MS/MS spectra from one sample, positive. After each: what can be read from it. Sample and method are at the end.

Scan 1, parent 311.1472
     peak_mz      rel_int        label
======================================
     97.0650           10     C6H9O+
     99.0439            7    C5H7O2+
    122.9240            5
    123.0416           51 C5H8NaO2+ (C9H16O4 lost)
    123.0805           13 C8H11O+ (C6H13NaO5 lost)
    123.1167            6 C9H15+ (C5H9NaO6 lost)
    125.0208           15 C4H6NaO3+ (C10H18O3 lost)
    137.0573           16 C6H10NaO2+ (C8H14O4 lost)
    137.0964            9 C9H13O+ (C5H11NaO5 lost)
    138.0654            7
    175.0343           39
    179.0680           16 C8H12NaO3+ (C6H12O3 lost)
    181.0839           28 C8H14NaO3+ (C6H10O3 lost)
    193.0837           21 C9H14NaO3+ (C5H10O3 lost)
    195.0989            6 C9H16NaO3+ (C5H8O3 lost)
    223.0943            7 C10H16NaO4+ (C4H8O2 lost)
    237.1100           79 C11H18NaO4+ (C3H6O2 lost)
    253.1045            9 C11H18NaO5+ (C3H6O lost)
    253.1415           12 C12H22NaO4+ (C2H2O2 lost)
    311.1468          100 C14H24NaO6+ precursor
Interpretation: C14H24NaO6+; most likely C14H24O6 as [M+Na]+. No structure assigned. Observed at 366 s.

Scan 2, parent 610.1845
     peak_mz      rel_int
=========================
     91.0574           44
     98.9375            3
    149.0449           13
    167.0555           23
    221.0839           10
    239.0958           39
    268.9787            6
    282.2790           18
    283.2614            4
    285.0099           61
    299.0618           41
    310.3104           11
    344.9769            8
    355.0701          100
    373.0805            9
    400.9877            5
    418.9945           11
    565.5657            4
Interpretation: Likely siloxane background ion. Observed at 441 s.

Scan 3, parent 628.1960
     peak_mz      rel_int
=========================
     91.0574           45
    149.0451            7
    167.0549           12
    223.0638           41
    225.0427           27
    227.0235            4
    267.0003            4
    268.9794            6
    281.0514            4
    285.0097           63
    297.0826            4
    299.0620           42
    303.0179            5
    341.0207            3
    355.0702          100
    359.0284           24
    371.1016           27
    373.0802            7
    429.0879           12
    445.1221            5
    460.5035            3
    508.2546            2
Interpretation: Likely siloxane background ion. Observed at 351 s.

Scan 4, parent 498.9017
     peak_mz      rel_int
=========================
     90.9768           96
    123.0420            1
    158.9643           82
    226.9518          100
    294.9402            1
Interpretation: Probably not a sample metabolite as such: salt cluster ion, C7H3O10F6Na6+. Observed at 463 s.

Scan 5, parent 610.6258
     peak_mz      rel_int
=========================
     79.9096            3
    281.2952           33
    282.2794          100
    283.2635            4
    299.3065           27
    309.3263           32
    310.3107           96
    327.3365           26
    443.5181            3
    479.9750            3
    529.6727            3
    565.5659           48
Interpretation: Neutral losses: C2H7N to 565.5659. Formula candidates: C38H80N3O2+ 0.85. If right, neutral C38H79N3O2, [M+H]+. If C38H80N3O2+: main product ions: 565.5659 C36H73N2O2+, 327.3365 C20H43N2O+, 310.3107 C20H40NO+, 309.3263 C20H41N2+, 299.3065 C18H39N2O+, 283.2635 C18H35O2+, 282.2794 C18H36NO+, 281.2952 C18H37N2+. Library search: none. Observed at 448 s.

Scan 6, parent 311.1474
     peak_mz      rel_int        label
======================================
     97.0652            5     C6H9O+
     99.0437            5    C5H7O2+
    110.1308            5
    112.1190            4
    121.0629            7 C6H10NaO+ (C8H14O5 lost)
    123.0417           60 C5H8NaO2+ (C9H16O4 lost)
    123.0805            8 C8H11O+ (C6H13NaO5 lost)
    125.0210           14 C4H6NaO3+ (C10H18O3 lost)
    137.0572           25 C6H10NaO2+ (C8H14O4 lost)
    138.0651            8
    165.0529            5 C7H10NaO3+ (C7H14O3 lost)
    175.0343           51
    179.0682           15 C8H12NaO3+ (C6H12O3 lost)
    181.0835           34 C8H14NaO3+ (C6H10O3 lost)
    193.0842           13 C9H14NaO3+ (C5H10O3 lost)
    195.0993            6 C9H16NaO3+ (C5H8O3 lost)
    223.0937            5 C10H16NaO4+ (C4H8O2 lost)
    237.1100           67 C11H18NaO4+ (C3H6O2 lost)
    253.1052            6 C11H18NaO5+ (C3H6O lost)
    253.1412           13 C12H22NaO4+ (C2H2O2 lost)
    267.9933            5
    311.1468          100 C14H24NaO6+ precursor
Interpretation: C14H24NaO6+; most likely C14H24O6 as [M+Na]+. No structure assigned. Observed at 423 s.

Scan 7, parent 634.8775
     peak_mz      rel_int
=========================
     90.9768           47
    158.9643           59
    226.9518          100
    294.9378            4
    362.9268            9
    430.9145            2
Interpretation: Likely inorganic or metal-containing ion. Observed at 463 s.

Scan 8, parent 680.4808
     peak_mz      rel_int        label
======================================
    251.0467            1
    327.0782           12 C18H16O4P+
    383.1409           29 C22H24O4P+
    439.2035           55 C26H32O4P+
    495.2663          100 C30H40O4P+ (C12H27N lost)
    551.3287           56 C34H48O4P+ (C8H19N lost)
    607.3914           58 C38H56O4P+ (C4H11N lost)
    663.4540           35 C42H64O4P+ (NH3 lost)
Interpretation: [M+NH4]+ of C42H63O4P, probably Tris(2,4-di-tert-butylphenyl)phosphate, CC(C)(C)c1ccc(OP(=O)(Oc2ccc(C(C)(C)C)cc2C(C)(C)C)Oc2ccc(C(C)(C)C)cc2C(C)(C)C)c(C(C)(C)C)c1. Likely class: Organic phosphoric acids and derivatives. Observed at 455 s.
Candidates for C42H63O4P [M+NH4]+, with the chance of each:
- Tris(2,4-di-tert-butylphenyl)phosphate, CC(C)(C)c1ccc(OP(=O)(Oc2ccc(C(C)(C)C)cc2C(C)(C)C)Oc2ccc(C(C)(C)C)cc2C(C)(C)C)c(C(C)(C)C)c1: 0.84
- not listed: 0.16

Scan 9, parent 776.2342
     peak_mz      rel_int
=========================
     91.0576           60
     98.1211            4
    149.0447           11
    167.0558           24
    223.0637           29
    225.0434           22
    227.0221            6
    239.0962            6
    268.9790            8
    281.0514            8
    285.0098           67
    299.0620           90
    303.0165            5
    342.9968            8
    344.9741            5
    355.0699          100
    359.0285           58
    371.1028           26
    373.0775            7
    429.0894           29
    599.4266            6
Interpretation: Likely siloxane background ion. Observed at 375 s.

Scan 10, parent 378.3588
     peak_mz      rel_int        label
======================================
     85.0651            3
     85.1013           18     C6H13+
     87.0443            4
     89.0599          100
     95.0493            3
     95.0858            4     C7H11+
     97.0649           22     C6H9O+
     97.1015            4
     99.0441           15    C5H7O2+
    101.0597            6    C5H9O2+
    107.0703            4   C4H11O3+
    109.0645            5     C7H9O+
    111.0806            3
    113.0595            5    C6H9O2+
    115.0753            5   C6H11O2+
    123.0805            6    C8H11O+
    125.0600            3
    131.0708            3
    133.0860           20
    151.0965           64   C6H15O4+
    176.8973            3
    361.3332           10
Interpretation: Tentatively 2-[2-(2-pentadecoxyethoxy)ethoxy]ethanol, CCCCCCCCCCCCCCCOCCOCCOCCO or a related isomer (C21H44O4, [M+NH4]+). Likely class: Organooxygen compounds. Observed at 350 s.
Candidates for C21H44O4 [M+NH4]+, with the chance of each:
- 2-[2-(2-pentadecoxyethoxy)ethoxy]ethanol, CCCCCCCCCCCCCCCOCCOCCOCCO: 0.16
- not listed: 0.84

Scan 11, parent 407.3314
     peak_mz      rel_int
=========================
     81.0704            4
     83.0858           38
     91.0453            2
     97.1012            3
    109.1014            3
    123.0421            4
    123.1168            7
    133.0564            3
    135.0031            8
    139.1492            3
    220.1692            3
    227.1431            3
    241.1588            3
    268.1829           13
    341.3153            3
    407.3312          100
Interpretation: Formula candidates: C29H43O+ 0.84. If C29H43O+: fragments: 241.1588 C17H21O+, 227.1431 C16H19O+, 139.1492 C10H19+, 123.1168 C9H15+, 109.1014 C8H13+, 97.1012 C7H13+, 83.0858 C6H11+, 81.0704 C6H9+. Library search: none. Observed at 403 s.

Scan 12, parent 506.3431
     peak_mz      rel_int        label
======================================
     95.0858            2
     97.0650            4     C6H9O+
     99.0444            3
    101.0602            2
    111.0809            2
    113.0600            2
    135.0804            2
    147.1163            2
    250.9196            2
    250.9475            2
    265.0629           35 C13H14O4P+
    321.1251           62 C17H22O4P+ (C12H27N lost)
    377.1879          100 C21H30O4P+ (C8H19N lost)
    433.2499           52 C25H38O4P+ (C4H11N lost)
    489.3126           35 C29H46O4P+ (NH3 lost)
Interpretation: Tentatively bis(2,4-ditert-butylphenyl) methyl phosphate, COP(=O)(Oc1ccc(C(C)(C)C)cc1C(C)(C)C)Oc1ccc(C(C)(C)C)cc1C(C)(C)C (C29H45O4P, [M+NH4]+). Observed at 360 s.
Candidates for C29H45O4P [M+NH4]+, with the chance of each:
- bis(2,4-ditert-butylphenyl) methyl phosphate, COP(=O)(Oc1ccc(C(C)(C)C)cc1C(C)(C)C)Oc1ccc(C(C)(C)C)cc1C(C)(C)C: 0.64
- not listed: 0.36

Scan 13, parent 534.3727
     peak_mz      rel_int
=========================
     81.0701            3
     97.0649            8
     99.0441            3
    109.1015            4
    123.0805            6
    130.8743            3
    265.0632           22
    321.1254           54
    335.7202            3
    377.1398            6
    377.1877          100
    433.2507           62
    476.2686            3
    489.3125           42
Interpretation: Low-mass fragments fit 123.0805 C8H11O+, 97.0649 C6H9O+. Formula: undetermined. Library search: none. Observed at 360 s.

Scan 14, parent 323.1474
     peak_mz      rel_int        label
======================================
     97.8554            2
    123.0417            8  C5H8NaO2+
    165.0522            3 C7H10NaO3+ (C8H14O3 lost)
    177.0893            5 C9H14NaO2+ (C6H10O4 lost)
    179.0677            4 C8H12NaO3+ (C7H12O3 lost)
    191.0677            3 C9H12NaO3+ (C6H12O3 lost)
    193.0832            2 C9H14NaO3+ (C6H10O3 lost)
    209.0788            3 C9H14NaO4+ (C6H10O2 lost)
    219.0994            3 C11H16NaO3+ (C4H8O3 lost)
    235.1316           13 C12H20NaO3+ (C3H4O3 lost)
    237.1088            2
    258.0192            2
    265.1055           31 C12H18NaO5+ (C3H6O lost)
    277.1409            2 C14H22NaO4+ (CH2O2 lost)
    323.1470          100 C15H24NaO6+ precursor
Interpretation: C15H24NaO6+; most likely C15H24O6 as [M+Na]+. No structure assigned. Observed at 402 s.

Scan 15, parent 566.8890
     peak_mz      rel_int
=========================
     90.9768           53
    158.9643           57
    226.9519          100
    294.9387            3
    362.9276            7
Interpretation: Likely inorganic or metal-containing ion. Observed at 464 s.

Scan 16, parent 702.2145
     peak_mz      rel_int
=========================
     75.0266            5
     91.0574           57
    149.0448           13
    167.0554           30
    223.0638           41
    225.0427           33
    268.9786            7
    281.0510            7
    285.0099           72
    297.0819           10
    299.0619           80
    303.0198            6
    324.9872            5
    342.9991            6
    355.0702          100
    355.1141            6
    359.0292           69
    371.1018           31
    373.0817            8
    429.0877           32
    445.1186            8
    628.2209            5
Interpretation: Likely siloxane background ion. Observed at 361 s.

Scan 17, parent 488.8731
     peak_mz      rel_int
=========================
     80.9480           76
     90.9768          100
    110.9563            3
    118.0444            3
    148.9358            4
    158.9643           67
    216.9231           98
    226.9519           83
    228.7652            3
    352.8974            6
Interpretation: Likely inorganic or metal-containing ion. Observed at 463 s.

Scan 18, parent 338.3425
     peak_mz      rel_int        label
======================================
     81.0701           46      C6H9+
     83.0857           59     C6H11+
     85.1013           15     C6H13+
     93.0700           17      C7H9+
     95.0855           45     C7H11+
     97.0650           18     C6H9O+
     97.1013           70     C7H13+
    100.0757           21   C5H10NO+
    107.0856           20     C8H11+
    109.1011           34     C8H13+
    111.0806           19    C7H11O+
    111.1169           29     C8H15+
    114.0914           17   C6H12NO+
    121.1015           25     C9H13+
    123.1168           17     C9H15+
    125.0963           17    C8H13O+
    135.1168           35    C10H15+
    149.1326           18 C11H17+ (C11H27NO lost)
    198.1853           11 C12H24NO+ (C10H20 lost)
    303.3051           42 C22H39+ (H2O + NH3 lost)
    321.3151           39 C22H41O+ (NH3 lost)
    338.3421          100 C22H44NO+ precursor
Interpretation: C22H44NO+; most likely C22H43NO as [M+H]+. No structure assigned. Likely class: Fatty Acyls. Observed at 368 s.

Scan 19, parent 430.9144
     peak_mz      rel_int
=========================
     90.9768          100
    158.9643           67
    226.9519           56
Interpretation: Probably not a sample metabolite as such: salt cluster ion, C6H6O12Na7+. Observed at 462 s.

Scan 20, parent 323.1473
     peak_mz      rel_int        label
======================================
     85.0420            2
    123.0419            8  C5H8NaO2+
    137.1801            2
    177.0886            5 C9H14NaO2+ (C6H10O4 lost)
    193.0843            5 C9H14NaO3+ (C6H10O3 lost)
    209.0783            6 C9H14NaO4+ (C6H10O2 lost)
    219.1000            3 C11H16NaO3+ (C4H8O3 lost)
    223.0932            2
    235.1309           14 C12H20NaO3+ (C3H4O3 lost)
    237.1099            3 C11H18NaO4+ (C4H6O2 lost)
    251.3053            2
    265.1048           23 C12H18NaO5+ (C3H6O lost)
    277.1395            3
    323.1471          100 C15H24NaO6+ precursor
Interpretation: C15H24NaO6+; most likely C15H24O6 as [M+Na]+. No structure assigned. Observed at 432 s.

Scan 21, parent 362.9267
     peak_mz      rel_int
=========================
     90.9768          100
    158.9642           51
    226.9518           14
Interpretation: Probably not a sample metabolite as such: salt cluster ion, C5H5O10Na6+. Observed at 451 s.

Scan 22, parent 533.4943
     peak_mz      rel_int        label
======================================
     79.0545            5      C6H7+
     81.0700           23      C6H9+
     83.0857           13     C6H11+
     93.0699            8      C7H9+
     95.0857           23     C7H11+
     97.1012            7     C7H13+
    107.0856            6     C8H11+
    109.1012           15     C8H13+
    111.1170            4     C8H15+
    119.0853            4     C9H11+
    121.1012           10     C9H13+
    123.0417           11
    123.1169           12     C9H15+
    133.1012            5    C10H13+
    135.1169           11    C10H15+
    137.1330            7    C10H17+
    149.1330            4    C11H17+
    191.1791            5    C14H23+
    197.0789            7
    205.1950            4    C15H25+
    211.0954            4
    533.4932          100 C35H65O3+ precursor
Interpretation: Tentative composition C35H65O3+. Observed at 358 s.

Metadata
Organism or sample type: Eutypa lata
Acquired on: Q Exactive
Preparation in this study: Fungal culture extracts analysed by LC-MS on a Q Exactive.
Sample metadata: extract: culture extract
Study: Fungal siderophores with iron-addition
Repository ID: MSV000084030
